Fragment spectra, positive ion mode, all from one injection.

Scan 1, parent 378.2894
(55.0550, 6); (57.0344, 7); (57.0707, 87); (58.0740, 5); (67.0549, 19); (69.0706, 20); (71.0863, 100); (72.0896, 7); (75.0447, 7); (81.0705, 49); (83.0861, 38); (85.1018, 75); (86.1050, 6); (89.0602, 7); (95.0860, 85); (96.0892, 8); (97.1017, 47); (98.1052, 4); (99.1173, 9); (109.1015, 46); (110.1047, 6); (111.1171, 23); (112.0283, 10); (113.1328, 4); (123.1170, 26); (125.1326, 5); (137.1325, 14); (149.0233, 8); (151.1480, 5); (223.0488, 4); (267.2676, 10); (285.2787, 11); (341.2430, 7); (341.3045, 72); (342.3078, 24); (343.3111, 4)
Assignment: By mass alone: 137.1325 C10H17+, 125.1326 C9H17+, 123.1170 C9H15+, 111.1171 C8H15+, 109.1015 C8H13+, 99.1173 C7H15+, 97.1017 C7H13+, 95.0860 C7H11+, 89.0602 C4H9O2+, 85.1018 C6H13+, 83.0861 C6H11+, 81.0705 C6H9+, 75.0447 C3H7O2+, 71.0863 C5H11+, 69.0706 C5H9+, 67.0549 C5H7+, 57.0707 C4H9+, 57.0344 C3H5O+, 55.0550 C4H7+. RT 41.0 min.

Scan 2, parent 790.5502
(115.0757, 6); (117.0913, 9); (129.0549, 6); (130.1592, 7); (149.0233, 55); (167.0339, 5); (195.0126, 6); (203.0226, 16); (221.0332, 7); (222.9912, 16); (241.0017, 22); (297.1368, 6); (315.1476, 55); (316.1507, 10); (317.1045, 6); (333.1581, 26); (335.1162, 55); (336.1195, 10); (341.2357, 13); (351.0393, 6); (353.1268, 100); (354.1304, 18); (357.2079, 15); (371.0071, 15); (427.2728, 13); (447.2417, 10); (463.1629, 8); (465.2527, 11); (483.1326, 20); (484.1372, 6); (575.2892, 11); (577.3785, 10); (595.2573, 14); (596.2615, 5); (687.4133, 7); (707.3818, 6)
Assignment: By mass alone: 130.1592 C8H20N+, 129.0549 C6H9O3+, 117.0913 C6H13O2+, 115.0757 C6H11O2+. RT 41.0 min.

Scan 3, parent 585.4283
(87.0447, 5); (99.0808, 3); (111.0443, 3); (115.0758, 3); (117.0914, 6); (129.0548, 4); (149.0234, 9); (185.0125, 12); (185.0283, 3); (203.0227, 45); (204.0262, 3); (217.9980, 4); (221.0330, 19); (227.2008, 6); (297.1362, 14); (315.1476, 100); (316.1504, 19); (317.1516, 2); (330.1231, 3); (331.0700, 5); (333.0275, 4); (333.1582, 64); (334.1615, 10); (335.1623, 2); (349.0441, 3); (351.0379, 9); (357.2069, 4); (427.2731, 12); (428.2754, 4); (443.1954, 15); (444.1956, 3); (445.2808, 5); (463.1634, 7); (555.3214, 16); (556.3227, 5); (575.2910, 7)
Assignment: By mass alone: 117.0914 C6H13O2+, 87.0447 C4H7O2+. RT 41.2 min.

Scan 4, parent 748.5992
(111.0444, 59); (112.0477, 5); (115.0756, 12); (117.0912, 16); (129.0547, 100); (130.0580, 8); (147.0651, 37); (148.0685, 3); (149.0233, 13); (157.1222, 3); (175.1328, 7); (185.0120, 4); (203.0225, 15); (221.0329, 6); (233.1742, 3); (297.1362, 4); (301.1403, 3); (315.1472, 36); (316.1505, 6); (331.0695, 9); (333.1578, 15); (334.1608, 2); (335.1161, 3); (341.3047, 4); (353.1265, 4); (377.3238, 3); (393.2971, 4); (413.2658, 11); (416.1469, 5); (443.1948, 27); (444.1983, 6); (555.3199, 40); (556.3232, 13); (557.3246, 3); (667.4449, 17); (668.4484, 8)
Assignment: By mass alone: 117.0912 C6H13O2+, 115.0756 C6H11O2+, 111.0444 C6H7O2+. RT 41.1 min.

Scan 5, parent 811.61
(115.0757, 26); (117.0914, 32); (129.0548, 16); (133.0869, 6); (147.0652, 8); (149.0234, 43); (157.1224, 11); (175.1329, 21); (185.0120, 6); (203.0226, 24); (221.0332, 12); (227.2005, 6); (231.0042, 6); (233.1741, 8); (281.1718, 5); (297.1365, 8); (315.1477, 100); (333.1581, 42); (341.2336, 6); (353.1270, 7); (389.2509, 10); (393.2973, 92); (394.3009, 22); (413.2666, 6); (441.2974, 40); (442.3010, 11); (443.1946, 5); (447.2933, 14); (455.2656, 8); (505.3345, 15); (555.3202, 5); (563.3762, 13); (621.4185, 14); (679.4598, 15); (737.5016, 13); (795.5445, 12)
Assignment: By mass alone: 133.0869 C6H13O3+, 129.0548 C6H9O3+, 117.0914 C6H13O2+, 115.0757 C6H11O2+. RT 41.2 min.

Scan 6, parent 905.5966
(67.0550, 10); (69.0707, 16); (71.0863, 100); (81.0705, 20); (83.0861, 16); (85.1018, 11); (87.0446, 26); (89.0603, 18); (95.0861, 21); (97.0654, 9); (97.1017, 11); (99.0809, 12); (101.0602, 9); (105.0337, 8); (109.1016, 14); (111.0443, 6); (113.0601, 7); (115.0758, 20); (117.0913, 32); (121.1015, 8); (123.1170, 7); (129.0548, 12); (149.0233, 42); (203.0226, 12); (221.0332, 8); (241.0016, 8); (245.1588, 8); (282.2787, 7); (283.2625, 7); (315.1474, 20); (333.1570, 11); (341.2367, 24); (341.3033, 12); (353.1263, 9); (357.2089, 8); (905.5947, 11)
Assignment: By mass alone: 129.0548 C6H9O3+, 123.1170 C9H15+, 121.1015 C9H13+, 117.0913 C6H13O2+, 115.0758 C6H11O2+, 113.0601 C6H9O2+, 111.0443 C6H7O2+, 109.1016 C8H13+, 101.0602 C5H9O2+, 99.0809 C6H11O+, 97.1017 C7H13+, 97.0654 C6H9O+, 95.0861 C7H11+, 89.0603 C4H9O2+, 87.0446 C4H7O2+, 85.1018 C6H13+, 83.0861 C6H11+, 81.0705 C6H9+, 71.0863 C5H11+, 69.0707 C5H9+, 67.0550 C5H7+. Possible markers: 89.0603 (polyethylene glycol unit). RT 41.1 min.

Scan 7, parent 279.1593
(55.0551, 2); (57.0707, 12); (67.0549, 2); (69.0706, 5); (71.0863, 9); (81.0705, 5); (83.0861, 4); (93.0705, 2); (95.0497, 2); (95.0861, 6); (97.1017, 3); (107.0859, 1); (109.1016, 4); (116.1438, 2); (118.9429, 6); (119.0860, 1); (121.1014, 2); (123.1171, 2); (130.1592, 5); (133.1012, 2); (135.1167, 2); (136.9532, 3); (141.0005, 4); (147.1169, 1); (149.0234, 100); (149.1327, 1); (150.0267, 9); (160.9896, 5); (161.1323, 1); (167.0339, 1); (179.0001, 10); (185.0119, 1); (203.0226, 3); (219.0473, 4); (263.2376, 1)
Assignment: By mass alone: 130.1592 C8H20N+, 95.0861 C7H11+, 81.0705 C6H9+, 71.0863 C5H11+, 69.0706 C5H9+. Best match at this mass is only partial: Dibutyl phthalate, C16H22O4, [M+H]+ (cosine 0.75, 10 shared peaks). RT 41.1 min.

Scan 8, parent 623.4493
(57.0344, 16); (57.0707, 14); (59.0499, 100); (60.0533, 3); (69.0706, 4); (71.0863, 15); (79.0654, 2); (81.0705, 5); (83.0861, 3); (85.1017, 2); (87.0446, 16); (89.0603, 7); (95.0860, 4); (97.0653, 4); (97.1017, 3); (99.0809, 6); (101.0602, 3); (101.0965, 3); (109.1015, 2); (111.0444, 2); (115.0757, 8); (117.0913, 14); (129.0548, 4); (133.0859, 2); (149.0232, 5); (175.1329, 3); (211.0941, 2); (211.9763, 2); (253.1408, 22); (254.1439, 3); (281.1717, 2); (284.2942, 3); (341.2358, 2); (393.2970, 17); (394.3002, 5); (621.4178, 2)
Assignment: By mass alone: 117.0913 C6H13O2+, 115.0757 C6H11O2+, 99.0809 C6H11O+, 89.0603 C4H9O2+, 87.0446 C4H7O2+, 71.0863 C5H11+, 59.0499 C3H7O+, 57.0707 C4H9+, 57.0344 C3H5O+. RT 41.1 min.

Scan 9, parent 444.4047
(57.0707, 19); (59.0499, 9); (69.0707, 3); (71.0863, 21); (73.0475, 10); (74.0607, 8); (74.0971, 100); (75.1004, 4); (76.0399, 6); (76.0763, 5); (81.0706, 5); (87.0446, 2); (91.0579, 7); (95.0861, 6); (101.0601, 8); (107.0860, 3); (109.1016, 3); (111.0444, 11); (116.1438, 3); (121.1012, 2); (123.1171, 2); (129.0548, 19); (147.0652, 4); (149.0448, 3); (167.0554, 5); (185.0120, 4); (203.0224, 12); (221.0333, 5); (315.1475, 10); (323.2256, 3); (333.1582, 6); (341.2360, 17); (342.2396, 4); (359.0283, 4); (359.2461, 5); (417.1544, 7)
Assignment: By mass alone: 129.0548 C6H9O3+, 111.0444 C6H7O2+, 101.0601 C5H9O2+, 95.0861 C7H11+, 81.0706 C6H9+, 76.0399 C2H6NO2+, 74.0971 C4H12N+, 74.0607 C3H8NO+, 71.0863 C5H11+, 59.0499 C3H7O+, 57.0707 C4H9+. RT 41.2 min.

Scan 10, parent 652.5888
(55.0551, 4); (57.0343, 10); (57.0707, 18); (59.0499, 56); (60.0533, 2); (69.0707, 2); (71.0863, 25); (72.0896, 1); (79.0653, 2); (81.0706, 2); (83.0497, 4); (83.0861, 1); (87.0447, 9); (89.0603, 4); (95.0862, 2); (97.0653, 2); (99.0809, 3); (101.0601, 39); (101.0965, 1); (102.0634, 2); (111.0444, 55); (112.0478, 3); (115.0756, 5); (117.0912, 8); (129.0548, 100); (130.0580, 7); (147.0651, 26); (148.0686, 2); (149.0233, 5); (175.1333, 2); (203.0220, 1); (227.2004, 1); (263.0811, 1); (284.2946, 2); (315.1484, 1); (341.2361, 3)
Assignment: By mass alone: 129.0548 C6H9O3+, 117.0912 C6H13O2+, 115.0756 C6H11O2+, 111.0444 C6H7O2+, 101.0601 C5H9O2+, 87.0447 C4H7O2+, 71.0863 C5H11+, 59.0499 C3H7O+, 57.0707 C4H9+, 57.0343 C3H5O+. RT 41.1 min.

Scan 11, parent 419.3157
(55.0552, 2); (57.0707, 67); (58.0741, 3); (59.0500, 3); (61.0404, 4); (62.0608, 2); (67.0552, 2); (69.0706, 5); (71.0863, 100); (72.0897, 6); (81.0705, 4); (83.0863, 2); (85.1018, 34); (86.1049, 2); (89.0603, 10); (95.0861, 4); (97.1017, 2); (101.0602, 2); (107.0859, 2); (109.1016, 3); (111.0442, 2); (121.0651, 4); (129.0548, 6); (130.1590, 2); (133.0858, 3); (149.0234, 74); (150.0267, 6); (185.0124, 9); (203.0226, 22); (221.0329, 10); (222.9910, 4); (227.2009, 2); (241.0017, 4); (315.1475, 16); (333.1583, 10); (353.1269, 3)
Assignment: By mass alone: 129.0548 C6H9O3+, 89.0603 C4H9O2+, 85.1018 C6H13+, 71.0863 C5H11+. RT 41.2 min.

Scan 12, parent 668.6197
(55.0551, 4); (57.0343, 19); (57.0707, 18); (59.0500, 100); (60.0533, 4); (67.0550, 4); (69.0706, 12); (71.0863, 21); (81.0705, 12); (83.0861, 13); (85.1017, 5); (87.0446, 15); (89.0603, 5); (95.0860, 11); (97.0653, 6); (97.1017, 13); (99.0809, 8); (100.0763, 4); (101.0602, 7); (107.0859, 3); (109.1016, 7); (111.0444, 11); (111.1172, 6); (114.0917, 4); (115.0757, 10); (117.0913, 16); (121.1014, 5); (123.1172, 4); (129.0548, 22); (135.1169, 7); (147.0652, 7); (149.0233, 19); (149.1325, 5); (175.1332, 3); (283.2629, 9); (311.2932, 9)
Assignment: By mass alone: 135.1169 C10H15+, 129.0548 C6H9O3+, 121.1014 C9H13+, 117.0913 C6H13O2+, 115.0757 C6H11O2+, 111.1172 C8H15+, 111.0444 C6H7O2+, 109.1016 C8H13+, 101.0602 C5H9O2+, 99.0809 C6H11O+, 97.1017 C7H13+, 97.0653 C6H9O+, 95.0860 C7H11+, 89.0603 C4H9O2+, 87.0446 C4H7O2+, 83.0861 C6H11+, 81.0705 C6H9+, 71.0863 C5H11+, 69.0706 C5H9+, 59.0500 C3H7O+, 57.0707 C4H9+, 57.0343 C3H5O+. RT 41.1 min.

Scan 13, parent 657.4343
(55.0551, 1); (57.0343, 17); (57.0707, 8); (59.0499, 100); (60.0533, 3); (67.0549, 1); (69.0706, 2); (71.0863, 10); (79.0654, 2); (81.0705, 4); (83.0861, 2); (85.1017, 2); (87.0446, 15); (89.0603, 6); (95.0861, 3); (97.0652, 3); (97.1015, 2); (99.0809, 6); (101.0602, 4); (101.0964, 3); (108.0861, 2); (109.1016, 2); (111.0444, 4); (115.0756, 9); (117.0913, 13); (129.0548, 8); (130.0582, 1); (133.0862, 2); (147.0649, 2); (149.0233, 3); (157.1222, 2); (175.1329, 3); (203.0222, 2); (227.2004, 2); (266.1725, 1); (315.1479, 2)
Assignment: By mass alone: 129.0548 C6H9O3+, 117.0913 C6H13O2+, 115.0756 C6H11O2+, 99.0809 C6H11O+, 89.0603 C4H9O2+, 87.0446 C4H7O2+, 71.0863 C5H11+, 59.0499 C3H7O+, 57.0707 C4H9+, 57.0343 C3H5O+. RT 41.2 min.

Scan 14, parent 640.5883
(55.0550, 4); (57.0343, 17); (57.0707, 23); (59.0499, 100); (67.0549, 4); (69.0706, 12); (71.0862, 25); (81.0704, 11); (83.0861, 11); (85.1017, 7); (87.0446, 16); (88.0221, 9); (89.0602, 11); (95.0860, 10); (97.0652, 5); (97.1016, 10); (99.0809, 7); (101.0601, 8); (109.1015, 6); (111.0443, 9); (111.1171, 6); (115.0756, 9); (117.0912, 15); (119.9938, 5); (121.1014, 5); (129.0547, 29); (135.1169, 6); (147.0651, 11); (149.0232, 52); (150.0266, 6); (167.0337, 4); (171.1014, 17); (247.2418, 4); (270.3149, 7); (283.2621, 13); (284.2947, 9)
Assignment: By mass alone: 135.1169 C10H15+, 117.0912 C6H13O2+, 115.0756 C6H11O2+, 111.1171 C8H15+, 111.0443 C6H7O2+, 109.1015 C8H13+, 101.0601 C5H9O2+, 99.0809 C6H11O+, 97.1016 C7H13+, 97.0652 C6H9O+, 95.0860 C7H11+, 89.0602 C4H9O2+, 87.0446 C4H7O2+, 85.1017 C6H13+, 83.0861 C6H11+, 81.0704 C6H9+, 71.0862 C5H11+, 69.0706 C5H9+, 59.0499 C3H7O+, 57.0707 C4H9+, 57.0343 C3H5O+. RT 41.1 min.

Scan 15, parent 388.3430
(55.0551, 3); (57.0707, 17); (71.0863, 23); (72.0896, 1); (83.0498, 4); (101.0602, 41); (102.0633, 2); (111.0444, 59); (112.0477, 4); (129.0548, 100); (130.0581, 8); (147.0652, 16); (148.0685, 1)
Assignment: By mass alone: 129.0548 C6H9O3+, 111.0444 C6H7O2+, 101.0602 C5H9O2+, 71.0863 C5H11+, 57.0707 C4H9+. RT 41.2 min.

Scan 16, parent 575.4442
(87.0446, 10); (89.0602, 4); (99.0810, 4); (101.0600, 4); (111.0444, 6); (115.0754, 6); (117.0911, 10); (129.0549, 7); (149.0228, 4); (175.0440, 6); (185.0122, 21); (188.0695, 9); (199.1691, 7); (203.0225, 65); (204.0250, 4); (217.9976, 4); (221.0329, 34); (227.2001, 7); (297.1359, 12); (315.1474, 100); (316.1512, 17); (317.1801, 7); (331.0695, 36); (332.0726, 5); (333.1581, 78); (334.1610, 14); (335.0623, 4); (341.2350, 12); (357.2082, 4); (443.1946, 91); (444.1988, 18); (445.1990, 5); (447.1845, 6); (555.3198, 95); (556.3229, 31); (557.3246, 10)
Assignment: By mass alone: 129.0549 C6H9O3+, 117.0911 C6H13O2+, 111.0444 C6H7O2+, 87.0446 C4H7O2+. RT 41.2 min.

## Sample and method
Species: Theonella swinhoei
Instrument: Q Exactive
Preparation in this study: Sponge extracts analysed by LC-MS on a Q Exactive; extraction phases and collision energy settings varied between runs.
Data set: Theonella swinhoei (white chemotype)
